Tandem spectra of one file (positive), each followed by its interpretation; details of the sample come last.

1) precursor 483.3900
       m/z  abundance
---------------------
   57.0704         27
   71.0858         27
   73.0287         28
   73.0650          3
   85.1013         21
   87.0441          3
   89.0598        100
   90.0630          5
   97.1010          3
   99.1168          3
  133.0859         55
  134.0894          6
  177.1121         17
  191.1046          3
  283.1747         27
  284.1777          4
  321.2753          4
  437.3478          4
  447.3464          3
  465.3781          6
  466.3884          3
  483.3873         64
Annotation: Fragments with one fitting formula: 89.0598 C4H9O2+, 85.1013 C6H13+, 73.0287 C3H5O2+, 71.0858 C5H11+, 57.0704 C4H9+. Possible markers: 89.0598 (polyethylene glycol unit). No formula scored well. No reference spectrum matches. Observed at 5.5 min.

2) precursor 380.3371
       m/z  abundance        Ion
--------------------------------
   57.0705         35    C4H9+
   64.0163          8
   69.0702          8    C5H9+
   71.0858         24   C5H11+
   81.0700         13    C6H9+
   85.1014         13   C6H13+
   89.0597        100
   90.9767          7
   95.0855         15   C7H11+
   97.1011          7   C7H13+
  109.1012          6   C8H13+
  129.0480         52
  131.0270          7
  133.0859         39
  145.0427         61
  151.0967          7 C6H15O4+
  184.8894          6
  195.1226         47 C8H19O5+
  347.2882          6
  363.3157         36
  364.3164          5
  365.2991          8
Annotation: [M+NH4]+ of C20H42O5; probably 3,6,9,12-Tetraoxatetracosan-1-ol, CCCCCCCCCCCCOCCOCCOCCOCCO or a near isomer. Likely class: Organooxygen compounds. A better scan would help confirm this. (p = 0.77). Observed at 5.5 min.
Candidates for C20H42O5 [M+NH4]+, with the chance of each: 3,6,9,12-Tetraoxatetracosan-1-ol, CCCCCCCCCCCCOCCOCCOCCOCCO 0.77; 2-[2-[2-[2-(3-methylundecoxy)ethoxy]ethoxy]ethoxy]ethanol, CCCCCCCCC(C)CCOCCOCCOCCOCCO 0.05; not listed 0.18

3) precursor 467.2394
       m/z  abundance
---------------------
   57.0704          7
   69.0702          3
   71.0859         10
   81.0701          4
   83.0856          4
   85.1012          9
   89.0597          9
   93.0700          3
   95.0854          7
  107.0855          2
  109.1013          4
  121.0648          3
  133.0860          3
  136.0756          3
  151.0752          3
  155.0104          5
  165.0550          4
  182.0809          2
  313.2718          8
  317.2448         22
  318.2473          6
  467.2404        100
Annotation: Fragments with one fitting formula: 109.1013 C8H13+, 107.0855 C8H11+, 95.0854 C7H11+, 93.0700 C7H9+, 89.0597 C4H9O2+, 85.1012 C6H13+, 83.0856 C6H11+, 81.0701 C6H9+, 71.0859 C5H11+, 69.0702 C5H9+, 57.0704 C4H9+. Possible markers: 89.0597 (polyethylene glycol unit). No formula scored well. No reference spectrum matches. Observed at 5.4 min.

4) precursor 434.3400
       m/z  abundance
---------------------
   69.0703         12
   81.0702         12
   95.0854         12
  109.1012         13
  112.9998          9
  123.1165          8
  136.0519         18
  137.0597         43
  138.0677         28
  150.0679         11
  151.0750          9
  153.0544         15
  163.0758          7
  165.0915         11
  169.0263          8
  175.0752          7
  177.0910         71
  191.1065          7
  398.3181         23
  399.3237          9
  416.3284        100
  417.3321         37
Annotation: Losses from the precursor: H2O to 416.3284, 2 H2O to 398.3181. Fragments with one fitting formula: 123.1165 C9H15+, 109.1012 C8H13+, 95.0854 C7H11+, 81.0702 C6H9+, 69.0703 C5H9+. Tentative formulas, best first: C25H44N3O3+ (97% of fragment height). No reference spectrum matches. Observed at 5.5 min.

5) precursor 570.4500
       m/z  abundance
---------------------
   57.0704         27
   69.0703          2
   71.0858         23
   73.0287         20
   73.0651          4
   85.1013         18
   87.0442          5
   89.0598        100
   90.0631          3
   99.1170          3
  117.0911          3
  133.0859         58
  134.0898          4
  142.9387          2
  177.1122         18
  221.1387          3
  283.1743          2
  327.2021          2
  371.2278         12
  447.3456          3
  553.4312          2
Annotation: Fragments with one fitting formula: 89.0598 C4H9O2+, 85.1013 C6H13+, 73.0287 C3H5O2+, 71.0858 C5H11+, 57.0704 C4H9+. Possible markers: 89.0598 (polyethylene glycol unit). No formula scored well. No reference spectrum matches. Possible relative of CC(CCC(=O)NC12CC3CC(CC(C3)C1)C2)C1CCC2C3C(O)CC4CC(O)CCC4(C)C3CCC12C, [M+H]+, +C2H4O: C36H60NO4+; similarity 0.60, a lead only. Observed at 5.5 min.

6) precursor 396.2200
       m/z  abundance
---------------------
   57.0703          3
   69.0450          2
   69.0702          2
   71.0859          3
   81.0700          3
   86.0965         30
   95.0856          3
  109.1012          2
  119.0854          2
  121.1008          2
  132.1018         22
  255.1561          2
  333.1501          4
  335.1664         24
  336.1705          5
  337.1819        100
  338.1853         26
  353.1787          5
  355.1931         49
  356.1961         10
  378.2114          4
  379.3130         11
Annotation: Tentative formulas, best first: C21H34NO4S+ (79% of fragment height). Top candidate: [M+H]+ of C21H33NO4S. Assuming C21H34NO4S+: peaks explained: 378.2114 C21H32NO3S+, 355.1931 C19H31O4S+, 353.1787 C19H29O4S+, 337.1819 C19H29O3S+, 335.1664 C19H27O3S+, 333.1501 C19H25O3S+, 132.1018 C6H14NO2+, 86.0965 C5H12N+. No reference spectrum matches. Observed at 5.4 min.

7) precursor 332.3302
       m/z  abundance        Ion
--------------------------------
   57.0703          2
   58.0656         21   C3H8N+
   69.0702          1
   81.0700          1
   91.0542         52    C7H7+
   92.0575          4
   95.0855          1
  109.1011          1
  240.2684         26 C16H34N+ (loss of C7H8)
  241.2714          5
  332.3306        100 precursor
Annotation: [M]+ of C23H42N; probably Benzyl-dimethyl-tetradecylammonium, CCCCCCCCCCCCCC[N+](C)(C)Cc1ccccc1 or a near isomer. Likely class: Benzene and substituted derivatives. (p = 0.82). Observed at 5.4 min.
Candidates for C23H42N [M]+, with the chance of each: Benzyl-dimethyl-tetradecylammonium, CCCCCCCCCCCCCC[N+](C)(C)Cc1ccccc1 0.82; not listed 0.18

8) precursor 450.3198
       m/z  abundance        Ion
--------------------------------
   69.0701          3
   81.0700          3
   83.0854          2
   95.0856          5   C7H11+
  109.1011          3
  141.0547          7  C7H9O3+
  150.0681          3
  151.0754         45 C9H11O2+
  152.0787         12
  153.0547        100  C8H9O3+
  154.0582         11
  191.1066         10 C12H15O2+
  192.1099          3
  205.1223          3
  360.3251          3
  403.3206         27
  404.3224          9
  431.3148         13
  431.3553          4
  432.3110          5 C24H43NNaO4+ (loss of H2O)
  433.3243          2
  450.3208         11 precursor
Annotation: Ion formula probably C24H45NNaO5+. This ion alone may not settle the call. (p = 0.86). Observed at 5.5 min.

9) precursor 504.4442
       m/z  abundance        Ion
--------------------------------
   59.0496         38   C3H7O+
   67.0547         24    C5H7+
   69.0702         30    C5H9+
   81.0700         80    C6H9+
   83.0857         26   C6H11+
   93.0696         54    C7H9+
   95.0854         96   C7H11+
  105.0698         27    C8H9+
  107.0855         67   C8H11+
  109.1012        100   C8H13+
  119.0857         30   C9H11+
  121.1011         64   C9H13+
  123.1163         48   C9H15+
  133.1011         44  C10H13+
  135.1165         50  C10H15+
  145.1014         32  C11H13+
  147.1168         50  C11H15+
  149.1326         27  C11H17+
  159.1167         44  C12H15+
  161.1327         26  C12H17+
  173.1330         27  C13H17+
  189.1636         29  C14H21+
Annotation: Ion C32H58NO3+, likely [M+NH4]+ of C32H54O3; structure open. (p = 0.79). Observed at 5.5 min.

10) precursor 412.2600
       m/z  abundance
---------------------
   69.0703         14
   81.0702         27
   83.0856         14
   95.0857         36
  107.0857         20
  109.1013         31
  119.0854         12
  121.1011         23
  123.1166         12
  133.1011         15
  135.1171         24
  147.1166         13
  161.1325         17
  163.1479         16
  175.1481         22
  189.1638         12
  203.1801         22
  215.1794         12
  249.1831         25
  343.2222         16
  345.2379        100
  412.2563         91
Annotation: Fragments with one fitting formula: 163.1479 C12H19+, 161.1325 C12H17+, 147.1166 C11H15+, 135.1171 C10H15+, 133.1011 C10H13+, 123.1166 C9H15+, 121.1011 C9H13+, 119.0854 C9H11+, 109.1013 C8H13+, 107.0857 C8H11+, 95.0857 C7H11+, 83.0856 C6H11+, 81.0702 C6H9+, 69.0703 C5H9+. No formula scored well. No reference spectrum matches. Observed at 5.4 min.

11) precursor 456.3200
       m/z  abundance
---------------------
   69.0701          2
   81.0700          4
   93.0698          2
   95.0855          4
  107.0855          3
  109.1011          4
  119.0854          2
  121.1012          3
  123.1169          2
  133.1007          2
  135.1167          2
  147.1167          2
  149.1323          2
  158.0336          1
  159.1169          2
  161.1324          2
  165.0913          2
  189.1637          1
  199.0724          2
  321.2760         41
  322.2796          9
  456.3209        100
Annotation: Fragments with one fitting formula: 147.1167 C11H15+, 135.1167 C10H15+, 121.1012 C9H13+, 119.0854 C9H11+, 109.1011 C8H13+, 107.0855 C8H11+, 95.0855 C7H11+, 81.0700 C6H9+. No formula scored well. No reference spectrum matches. Observed at 5.5 min.

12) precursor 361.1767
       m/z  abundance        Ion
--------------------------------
   69.0704          2    C5H9+
   71.0857          2   C5H11+
   80.9481          3
   81.0702          3    C6H9+
   87.0438          2  C4H7O2+
   90.9767         10
   95.0856          7   C7H11+
  106.0648          3
  107.0855          2   C8H11+
  109.1014          3   C8H13+
  121.1010          2   C9H13+
  123.1173          3   C9H15+
  129.0183          2  C5H5O4+
  137.1325          2  C10H17+
  146.0420          2
  163.0751          3 C10H11O2+
  169.9972          2
  184.8892          2
  199.0734          6 C8H16KO3+
  222.8060          2
  321.2403          4
  361.1776        100 precursor
Annotation: Ion formula probably C19H30KO4+. This ion alone may not settle the call. (p = 0.55). Observed at 5.4 min.

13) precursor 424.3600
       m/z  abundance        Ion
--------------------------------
   57.0703         21    C4H9+
   69.0702         12    C5H9+
   71.0858         18   C5H11+
   81.0700         20    C6H9+
   85.1013         14   C6H13+
   89.0597        100
   93.0699         10    C7H9+
   95.0855         25   C7H11+
  107.0855         15   C8H11+
  109.1011         23   C8H13+
  121.1012         14   C9H13+
  123.1167         13   C9H15+
  133.0858         56
  133.1006         10  C10H13+
  135.1167         15  C10H15+
  147.1168         14  C11H15+
  149.1324         10  C11H17+
  165.0909         20 C10H13O2+
  175.1480          9  C13H19+
  177.1117          9
  239.1488         39 C10H23O6+
  407.3303         10
Annotation: [M+NH4]+ of C22H46O6; probably Laureth-5, CCCCCCCCCCCCOCCOCCOCCOCCOCCO or a near isomer. Likely class: Organooxygen compounds. (p = 0.73). Observed at 5.5 min.
Candidates for C22H46O6 [M+NH4]+, with the chance of each: Laureth-5, CCCCCCCCCCCCOCCOCCOCCOCCOCCO 0.18; CCCCCCCCCCC(C)OCCOCCOCCOCCOCCO 0.08; CCCCCCCCCC(CC)OCCOCCOCCOCCOCCO 0.05; not listed 0.69

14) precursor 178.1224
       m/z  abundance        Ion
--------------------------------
   58.0656         21   C3H8N+
   59.0734          2
   88.0217          1
   91.0542         11 C7H7+ (loss of C4H9NO)
  119.0491         46 C8H7O+ (loss of C3H9N)
  120.0525          5
  126.0662          1
  136.0868          3
  137.0709          1
  137.0821          1
  153.9369          2
  155.9335          1
  155.9747          1
  178.1225        100 precursor
Annotation: Composition C11H16NO+; not identified further. A better scan would help confirm this. (p = 0.98). Observed at 5.5 min.
Candidates for C11H16NO [M]+, with the chance of each: (2-formylphenyl)methyl-trimethylazanium, C[N+](C)(C)Cc1ccccc1C=O 0.07; (3-formylphenyl)methyl-trimethylazanium, C[N+](C)(C)Cc1cccc(C=O)c1 0.04; not listed 0.89

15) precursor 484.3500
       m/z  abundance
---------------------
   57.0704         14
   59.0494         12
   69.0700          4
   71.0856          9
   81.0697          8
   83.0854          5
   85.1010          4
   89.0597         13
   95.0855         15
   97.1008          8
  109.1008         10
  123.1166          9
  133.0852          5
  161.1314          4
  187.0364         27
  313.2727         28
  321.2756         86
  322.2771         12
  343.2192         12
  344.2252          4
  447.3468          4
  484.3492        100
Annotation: Fragments with one fitting formula: 123.1166 C9H15+, 109.1008 C8H13+, 97.1008 C7H13+, 95.0855 C7H11+, 89.0597 C4H9O2+, 83.0854 C6H11+, 81.0697 C6H9+, 71.0856 C5H11+, 59.0494 C3H7O+, 57.0704 C4H9+. Possible markers: 89.0597 (polyethylene glycol unit). No formula scored well. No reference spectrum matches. Observed at 5.5 min.

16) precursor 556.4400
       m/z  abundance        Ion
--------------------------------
   57.0704         22    C4H9+
   59.0496          4   C3H7O+
   69.0453          4
   69.0703          4    C5H9+
   71.0859         27   C5H11+
   81.0701          3
   83.0854          3
   85.1015         22   C6H13+
   87.0441         10  C4H7O2+
   89.0597        100  C4H9O2+
   95.0855          4
  101.0711          4
  109.1012          5   C8H13+
  117.0913          5 C6H13O2+
  121.1012          5   C9H13+
  123.1172          4   C9H15+
  126.0221          3
  133.0859         52 C6H13O3+
  177.1118         16 C8H17O4+
  257.2481          5 C16H33O2+
  371.2262          5 C16H35O9+
  539.4124          5 C28H59O9+ (loss of NH3)
Annotation: [M+NH4]+ of C28H58O9; probably Octaethylene glycol monododecyl ether, CCCCCCCCCCCCOCCOCCOCCOCCOCCOCCOCCOCCO or a near isomer. Likely class: Organooxygen compounds. (p = 0.73). Observed at 5.5 min.
Candidates for C28H58O9 [M+NH4]+, with the chance of each: Octaethylene glycol monododecyl ether, CCCCCCCCCCCCOCCOCCOCCOCCOCCOCCOCCOCCO 0.73; not listed 0.27

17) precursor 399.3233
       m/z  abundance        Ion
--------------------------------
   55.0547         20    C4H7+
   57.0703         71    C4H9+
   71.0857         55   C5H11+
   81.0698         70    C6H9+
   83.0855         54   C6H11+
   85.1011         21   C6H13+
   95.0851         81   C7H11+
   97.1008         21   C7H13+
  109.1013        100   C8H13+
  115.9640         25
  119.0857         20   C9H11+
  121.1009         53   C9H13+
  123.1169         41   C9H15+
  135.1167         25  C10H15+
  137.0596         59  C8H9O2+
  147.1163         20  C11H15+
  149.1326         28  C11H17+
  151.0753         52 C9H11O2+
  189.1638         20  C14H21+
  191.1796         25  C14H23+
  199.0727         50
  380.3164         63
Annotation: Ion formula probably C27H43O2+. A better scan would help confirm this. (p = 0.86). Observed at 5.5 min.

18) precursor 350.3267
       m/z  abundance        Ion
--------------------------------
   57.0704         33    C4H9+
   71.0858         35   C5H11+
   73.0286         24  C3H5O2+
   85.1013         24   C6H13+
   89.0597         91
   90.0628          3
   99.1168          3
  107.0703          6 C4H11O3+
  133.0858         17
  151.0965        100 C6H15O4+
  152.1000          7
  179.0909          3
  333.3014          6 C19H41O4+ (loss of NH3)
Annotation: [M+NH4]+ of C19H40O4; a weak lead is 2-[2-(2-tridecoxyethoxy)ethoxy]ethanol, CCCCCCCCCCCCCOCCOCCOCCO or something close to it. Likely class: Organooxygen compounds. (p = 0.58). Observed at 5.5 min.
Candidates for C19H40O4 [M+NH4]+, with the chance of each: 2-[2-(2-tridecoxyethoxy)ethoxy]ethanol, CCCCCCCCCCCCCOCCOCCOCCO 0.58; 2-[2-[2-(11-methyldodecoxy)ethoxy]ethoxy]ethanol, CC(C)CCCCCCCCCCOCCOCCOCCO 0.07; not listed 0.35

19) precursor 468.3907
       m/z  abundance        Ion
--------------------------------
   57.0704         24    C4H9+
   71.0858         21   C5H11+
   73.0650          4   C4H9O+
   83.0857          2
   85.1012         16   C6H13+
   87.0441          3
   89.0597        100
   90.0630          2
   95.0854          3
   97.1012          3
   99.1168          3
  107.0703          2
  111.1168          2
  133.0858         51
  134.0895          2
  177.1121         15
  195.1229          3
  257.2480          4
  283.1746         15 C12H27O7+
  447.3438          4
  451.3622         13 C24H51O7+ (loss of NH3)
  452.3648          4
Annotation: [M+NH4]+ of C24H50O7; a weak lead is Hexaethylene glycol monododecyl ether, CCCCCCCCCCCCOCCOCCOCCOCCOCCOCCO or something close to it. Likely class: Organooxygen compounds. (p = 0.57). Observed at 5.5 min.
Candidates for C24H50O7 [M+NH4]+, with the chance of each: Hexaethylene glycol monododecyl ether, CCCCCCCCCCCCOCCOCCOCCOCCOCCOCCO 0.57; not listed 0.43

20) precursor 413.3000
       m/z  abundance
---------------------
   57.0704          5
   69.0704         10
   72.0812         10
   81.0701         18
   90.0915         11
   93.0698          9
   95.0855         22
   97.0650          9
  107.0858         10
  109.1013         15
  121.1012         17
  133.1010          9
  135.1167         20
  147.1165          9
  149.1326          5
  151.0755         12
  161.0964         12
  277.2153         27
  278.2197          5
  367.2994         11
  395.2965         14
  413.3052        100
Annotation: Fragments with one fitting formula: 149.1326 C11H17+, 147.1165 C11H15+, 135.1167 C10H15+, 133.1010 C10H13+, 121.1012 C9H13+, 109.1013 C8H13+, 107.0858 C8H11+, 95.0855 C7H11+, 93.0698 C7H9+, 90.0915 C4H12NO+, 81.0701 C6H9+, 72.0812 C4H10N+, 69.0704 C5H9+, 57.0704 C4H9+. Tentative formulas, best first: C22H41N2O5+ (90% of fragment height). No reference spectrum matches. Observed at 5.5 min.

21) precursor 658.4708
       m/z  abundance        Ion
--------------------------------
   57.0704         35    C4H9+
   59.0497          3
   69.0700          3
   71.0859         34   C5H11+
   73.0287        100  C3H5O2+
   73.0650          6   C4H9O+
   74.0322          3
   85.1012         28   C6H13+
   87.0442         11  C4H7O2+
   87.0916          3
   89.0598        100  C4H9O2+
   95.1298          2
   97.1014          4   C7H13+
   98.9844          2
  117.0543          3
  117.0908          5 C6H13O2+
  133.0859         68 C6H13O3+
  155.0111          5
  177.1120         16 C8H17O4+
  197.0256          3
  447.3469          5
Annotation: Ion formula probably C32H68NO12+. (p = 0.67). Observed at 5.5 min.

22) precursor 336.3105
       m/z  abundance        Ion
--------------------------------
   57.0704         26    C4H9+
   69.0450          3
   69.0703          4
   71.0858         24   C5H11+
   81.0701          4    C6H9+
   83.0856          3
   85.1012         15   C6H13+
   89.0597        100
   90.0630          4
   95.0855          6   C7H11+
   97.1010          3
  107.0703          5 C4H11O3+
  109.1013          3
  133.0858         22
  151.0965         72 C6H15O4+
  152.0995          5
  319.2841         13 C18H39O4+ (loss of NH3)
  320.2878          3
  336.3102          3 precursor
Annotation: [M+NH4]+ of C18H38O4; probably Triethylene Glycol Monododecyl Ether, CCCCCCCCCCCCOCCOCCOCCO or a near isomer. Likely class: Organooxygen compounds. (p = 0.79). Observed at 5.5 min.
Candidates for C18H38O4 [M+NH4]+, with the chance of each: Triethylene Glycol Monododecyl Ether, CCCCCCCCCCCCOCCOCCOCCO 0.79; 2-[2-[2-(10-methylundecoxy)ethoxy]ethoxy]ethanol, CC(C)CCCCCCCCCOCCOCCOCCO 0.03; not listed 0.18

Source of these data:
Organism: Mus musculus
Acquired on: Q Exactive
Preparation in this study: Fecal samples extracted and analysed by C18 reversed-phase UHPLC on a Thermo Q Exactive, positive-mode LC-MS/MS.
Material: feces
Time: before sleep disruption
Treatment: sleep disruption
Medium: high-fat diet
Method: C18 RP UHPLC, Q Exactive, positive mode
Strain: C57BL/6N
Latitude and longitude as deposited: 42.06 N, 87.67 W
Project: ONR MouseStudy
